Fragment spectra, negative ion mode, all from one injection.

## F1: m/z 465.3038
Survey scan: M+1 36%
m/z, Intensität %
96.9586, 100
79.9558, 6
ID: The ion is C27H45O4S-. This scan alone may not settle the call. Elutes at 747 s. CE 60.

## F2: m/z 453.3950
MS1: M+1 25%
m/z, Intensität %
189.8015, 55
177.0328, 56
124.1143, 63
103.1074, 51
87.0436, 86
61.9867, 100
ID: Tentative composition C28H53O4-. This scan alone may not settle the call. Much of the strong signal is not assigned to this ion. Elutes at 753 s. CE 60.

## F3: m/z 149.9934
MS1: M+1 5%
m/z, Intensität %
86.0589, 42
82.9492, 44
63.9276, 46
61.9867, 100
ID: Likely inorganic or metal-containing ion. Estimated probability 0.65. Elutes at 770 s. CE 60.

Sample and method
Sample origin: Rattus norvegicus
Acquired on: Thermo Q Exactive Orbitrap
Time: 2 weeks
Health: CCl4-induced liver fibrosis
Treatment: normal saline (CCl4 model control)
Material: feces
Sample metadata: concentration: 0.90%
Data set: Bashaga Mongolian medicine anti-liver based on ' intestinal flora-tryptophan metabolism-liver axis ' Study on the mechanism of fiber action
